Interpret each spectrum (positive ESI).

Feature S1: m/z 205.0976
strong (>30%): 188.0709 [C11H10NO2+ (loss of NH3)] 205.0969 [precursor]
medium (5-30%): 146.0596 [C9H8NO+ (loss of C2H5NO)] 189.0740
weak (<5%): 159.0918 144.0812
Call: [M+H]+ of C11H12N2O2, probably Tryptophan, NC(Cc1c[nH]c2ccccc12)C(=O)O. Class: Indoles and derivatives. Observed at 0.8 min.
Structure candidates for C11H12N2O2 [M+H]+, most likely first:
83% Tryptophan, NC(Cc1c[nH]c2ccccc12)C(=O)O
17% other

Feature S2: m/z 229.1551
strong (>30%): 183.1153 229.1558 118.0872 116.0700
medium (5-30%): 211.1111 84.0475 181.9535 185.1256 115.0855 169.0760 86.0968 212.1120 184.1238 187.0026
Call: Ion formula C11H21N2O3+; adduct and structure open. This scan alone may not settle the call. Observed at 0.8 min.

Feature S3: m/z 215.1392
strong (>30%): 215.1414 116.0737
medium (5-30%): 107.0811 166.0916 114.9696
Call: Best ion formula, uncertain: C10H19N2O3+. This scan alone may not settle the call. Observed at 0.8 min.

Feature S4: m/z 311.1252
strong (>30%): 311.1262 [precursor] 182.0831 [C9H12NO3+] 165.0573
medium (5-30%): 136.0722 266.1471 123.0431 294.0983 [C14H16NO6+ (loss of NH3)] 113.0686 202.0917 309.2482 198.0826 166.0839 183.0988 309.2104
Call: Likely Glutamyltyrosine, NC(CCC(=O)NC(Cc1ccc(O)cc1)C(=O)O)C(=O)O or a close isomer (C14H18N2O6, [M+H]+). Class: Carboxylic acids and derivatives. Observed at 0.8 min.
Structure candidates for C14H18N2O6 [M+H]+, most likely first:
39% Glutamyltyrosine, NC(CCC(=O)NC(Cc1ccc(O)cc1)C(=O)O)C(=O)O
17% alpha-Glutamyl-Tyrosine, NC(CCC(=O)O)C(=O)NC(Cc1ccc(O)cc1)C(=O)O
5% NC(CCC(=O)NC(Cc1cccc(O)c1)C(=O)O)C(=O)O (in silico)
39% other

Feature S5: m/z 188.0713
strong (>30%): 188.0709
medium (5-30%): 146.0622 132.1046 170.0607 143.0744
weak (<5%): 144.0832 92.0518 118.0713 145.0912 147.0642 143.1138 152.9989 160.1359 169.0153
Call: Ion formula C11H10NO2+; adduct and structure open. Observed at 0.8 min.

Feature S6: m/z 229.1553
strong (>30%): 229.1542 [precursor] 183.1123 [C9H15N2O2+ (loss of C2H6O)]
medium (5-30%): 118.0870 [C5H12NO2+] 116.0684 155.1188 [C8H15N2O+ (loss of C3H6O2)] 185.1563 210.1614 211.1125 186.0492 221.0242 209.9857 184.1154 86.0938 213.1332
Call: Likely formula C11H20N2O3 ([M+H]+, ion C11H21N2O3+). Class: Carboxylic acids and derivatives. This scan alone may not settle the call. Observed at 0.8 min.

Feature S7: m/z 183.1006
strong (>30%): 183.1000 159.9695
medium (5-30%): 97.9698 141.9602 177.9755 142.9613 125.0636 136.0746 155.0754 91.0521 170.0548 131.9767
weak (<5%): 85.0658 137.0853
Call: Reads as inorganic or metal-containing ion. Observed at 0.8 min.

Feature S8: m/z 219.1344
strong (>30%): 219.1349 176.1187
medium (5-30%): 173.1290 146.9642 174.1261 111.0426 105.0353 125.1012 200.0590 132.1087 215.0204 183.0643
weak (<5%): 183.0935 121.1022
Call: Ion formula C9H19N2O4+; adduct and structure open. This scan alone may not settle the call. Observed at 0.8 min.

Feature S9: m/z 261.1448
strong (>30%): 261.1433 [precursor] 132.1031 [C6H14NO2+] 243.1355 [C11H19N2O4+ (loss of H2O)]
medium (5-30%): 197.1280 [C10H17N2O2+ (loss of CH2O2 + H2O)] 244.1306 198.1067 86.0986 242.1485 246.0808 130.0493 [C5H8NO3+] 159.0896 245.0867 185.1317
weak (<5%): 170.1242
Call: Likely formula C11H20N2O5 ([M+H]+, ion C11H21N2O5+). This scan alone may not settle the call. Observed at 0.8 min.
Structure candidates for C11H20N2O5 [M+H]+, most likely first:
14% gamma-Glu-Ile, CCC(C)C(NC(=O)CCC(N)C(=O)O)C(=O)O
12% gamma-Glutamylleucine, CC(C)CC(NC(=O)CCC(N)C(=O)O)C(=O)O
4% 2-[[(4S)-4-amino-4-carboxybutanoyl]amino]hexanoic acid, CCCCC(NC(=O)CCC(N)C(=O)O)C(=O)O
3% CC(C)CC(N)C(=O)OC(=O)C(N)CCC(=O)O
67% other

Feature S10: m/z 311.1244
strong (>30%): 311.1218 182.0844 165.0551
medium (5-30%): 136.0732 294.0966 252.1103 241.2007 202.0898 125.1350 229.1263 166.0824 183.1135 266.1594 248.0977
Call: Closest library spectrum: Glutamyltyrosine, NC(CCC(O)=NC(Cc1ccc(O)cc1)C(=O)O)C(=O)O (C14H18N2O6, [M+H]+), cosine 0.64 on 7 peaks; too weak to name it. Ranked ion formulas (unconfirmed): C14H19N2O6+ 0.46; C11H23N2O6S+ 0.14. Neutral losses: C5H7NO3 to 182.0844. Observed at 0.8 min.

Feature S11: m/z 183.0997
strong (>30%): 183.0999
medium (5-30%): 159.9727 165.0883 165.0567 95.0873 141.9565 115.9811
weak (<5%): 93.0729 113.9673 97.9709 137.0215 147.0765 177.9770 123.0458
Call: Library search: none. No formula scored well. Observed at 0.9 min.

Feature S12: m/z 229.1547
strong (>30%): 229.1548 [precursor] 183.1149 [C9H15N2O2+ (loss of C2H6O)]
medium (5-30%): 116.0703 [C5H10NO2+] 118.0868 [C5H12NO2+] 105.0424 211.0925 131.1123
weak (<5%): 89.0605 111.0723 148.9910 169.1233 [C10H17O2+ (loss of CH4N2O)] 155.1145 213.0836 144.8654
Call: Likely formula C11H20N2O3 ([M+H]+, ion C11H21N2O3+). Class: Carboxylic acids and derivatives. This scan alone may not settle the call. Observed at 0.9 min.

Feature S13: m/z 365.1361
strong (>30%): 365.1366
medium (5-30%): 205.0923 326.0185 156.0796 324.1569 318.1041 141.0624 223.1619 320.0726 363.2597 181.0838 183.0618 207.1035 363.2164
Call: Best ion formula, uncertain: C20H22NaO5+. This ion alone may not settle the call. Observed at 0.9 min.

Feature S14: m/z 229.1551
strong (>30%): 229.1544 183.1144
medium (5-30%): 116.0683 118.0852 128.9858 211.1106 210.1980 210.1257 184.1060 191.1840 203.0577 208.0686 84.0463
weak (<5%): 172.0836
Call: Ion formula C11H21N2O3+; adduct and structure open. This scan alone may not settle the call. Observed at 0.9 min.

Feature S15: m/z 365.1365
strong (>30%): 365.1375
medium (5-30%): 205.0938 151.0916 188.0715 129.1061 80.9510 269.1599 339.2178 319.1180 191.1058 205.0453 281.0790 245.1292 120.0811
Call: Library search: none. No formula scored well. Fragments with one fitting formula: 120.0811 C8H10N+. Commonly read as 120.0811 (phenylalanine immonium), though other structures fit. Observed at 0.9 min.

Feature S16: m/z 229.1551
strong (>30%): 229.1572 [precursor] 183.1138 [C9H15N2O2+ (loss of C2H6O)]
medium (5-30%): 116.0706 [C5H10NO2+] 118.0885
weak (<5%): 211.1126 210.1559 96.0905 111.0441 [C6H7O2+] 127.0914 149.0704 [C8H9N2O+ (loss of C3H12O2)] 95.0872 [C7H11+] 159.9680 175.1369 138.0928 [C8H12NO+ (loss of C3H9NO2)]
Call: Likely formula C11H20N2O3 ([M+H]+, ion C11H21N2O3+). Class: Carboxylic acids and derivatives. This scan alone may not settle the call. Observed at 0.9 min.

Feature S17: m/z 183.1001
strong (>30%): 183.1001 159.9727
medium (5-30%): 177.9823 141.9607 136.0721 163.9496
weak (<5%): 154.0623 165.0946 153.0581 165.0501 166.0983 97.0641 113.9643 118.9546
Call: Reads as inorganic or metal-containing ion. Observed at 0.9 min.

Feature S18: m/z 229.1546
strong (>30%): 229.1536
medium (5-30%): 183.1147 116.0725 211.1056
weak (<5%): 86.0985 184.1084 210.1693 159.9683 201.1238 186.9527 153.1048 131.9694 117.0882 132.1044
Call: Best ion formula, uncertain: C11H21N2O3+. This scan alone may not settle the call. Observed at 1.0 min.

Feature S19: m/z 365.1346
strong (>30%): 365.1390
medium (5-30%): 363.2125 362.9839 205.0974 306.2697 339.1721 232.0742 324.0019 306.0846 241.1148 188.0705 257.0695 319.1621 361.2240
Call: Ion formula C20H22NaO5+; adduct and structure open. This ion alone may not settle the call. Observed at 1.0 min.

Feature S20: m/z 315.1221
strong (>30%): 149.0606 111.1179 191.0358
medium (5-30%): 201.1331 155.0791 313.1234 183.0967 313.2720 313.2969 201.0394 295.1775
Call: Best ion formula, uncertain: C18H19O5+. Observed at 1.0 min.

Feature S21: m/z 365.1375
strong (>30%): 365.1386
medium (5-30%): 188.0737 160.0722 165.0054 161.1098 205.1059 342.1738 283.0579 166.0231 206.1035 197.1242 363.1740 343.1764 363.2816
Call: Best ion formula, uncertain: C20H22NaO5+. This ion alone may not settle the call. Observed at 1.0 min.

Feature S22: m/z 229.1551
strong (>30%): 229.1560 [precursor]
medium (5-30%): 183.1134 [C9H15N2O2+ (loss of C2H6O)] 116.0713 [C5H10NO2+] 118.0899 211.1057
weak (<5%): 149.0637 183.1452 86.0951 105.0340 [C7H5O+] 195.1086 168.0777 184.1135 89.0627 115.0759 [C6H11O2+]
Call: Best ion formula, uncertain: C11H21N2O3+. This scan alone may not settle the call. Observed at 1.0 min.

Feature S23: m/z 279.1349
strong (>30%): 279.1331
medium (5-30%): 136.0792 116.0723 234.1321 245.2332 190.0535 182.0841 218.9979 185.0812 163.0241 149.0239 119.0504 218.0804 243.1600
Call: Best ion formula, uncertain: C14H19N2O4+. This scan alone may not settle the call. Observed at 1.0 min.

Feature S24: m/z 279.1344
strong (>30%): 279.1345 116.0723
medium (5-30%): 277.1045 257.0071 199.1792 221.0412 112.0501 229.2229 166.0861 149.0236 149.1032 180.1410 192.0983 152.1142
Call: Best ion formula, uncertain: C14H19N2O4+. This scan alone may not settle the call. Observed at 1.0 min.

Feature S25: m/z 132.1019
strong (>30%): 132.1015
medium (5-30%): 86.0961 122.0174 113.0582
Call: Likely formula C6H13NO2 ([M+H]+, ion C6H14NO2+). Observed at 1.0 min.

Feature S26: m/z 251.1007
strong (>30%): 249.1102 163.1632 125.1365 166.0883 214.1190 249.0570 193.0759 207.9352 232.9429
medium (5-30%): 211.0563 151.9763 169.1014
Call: Best ion formula, uncertain: C10H16N2NaO4+. This ion alone may not settle the call. Some main peaks are unassigned, so the spectrum may be mixed. Observed at 1.1 min.

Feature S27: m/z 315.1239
strong (>30%): 149.0608 [C9H9O2+]
medium (5-30%): 105.0355 243.1274 150.0658 299.2682 233.0775 127.1507 233.9799 87.0445 [C4H7O2+] 255.2400 116.0698 292.0421 245.2380 275.0933 [C15H15O5+ (loss of C3H4)]
Call: [M+H]+ of C18H18O5; best candidate, uncertain: Diethylene glycol dibenzoate, O=C(OCCOCCOC(=O)c1ccccc1)c1ccccc1. Observed at 1.1 min.
Structure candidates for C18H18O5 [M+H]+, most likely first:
56% Diethylene glycol dibenzoate, O=C(OCCOCCOC(=O)c1ccccc1)c1ccccc1
44% other

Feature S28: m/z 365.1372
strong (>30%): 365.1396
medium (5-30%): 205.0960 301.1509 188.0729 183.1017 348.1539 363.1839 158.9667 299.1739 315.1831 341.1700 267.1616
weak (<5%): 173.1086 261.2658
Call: Best ion formula, uncertain: C20H22NaO5+. This ion alone may not settle the call. Observed at 1.1 min.

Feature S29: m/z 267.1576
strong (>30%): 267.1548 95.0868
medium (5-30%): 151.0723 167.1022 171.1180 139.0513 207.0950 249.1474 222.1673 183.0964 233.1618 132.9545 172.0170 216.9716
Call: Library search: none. No formula scored well. Neutral losses: H2O to 249.1474. Fragments with one fitting formula: 95.0868 C7H11+. Observed at 1.1 min.

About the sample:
Species: Homo sapiens
Mass spectrometer: maXis
Preparation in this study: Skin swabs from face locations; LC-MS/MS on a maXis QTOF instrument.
Time: day 1, 0 hours after first use
Material: facial skin swab
Treatment: Colgate facial cleanser
Project: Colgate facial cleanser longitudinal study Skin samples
Tags: Facial cleanser, skin, temporal
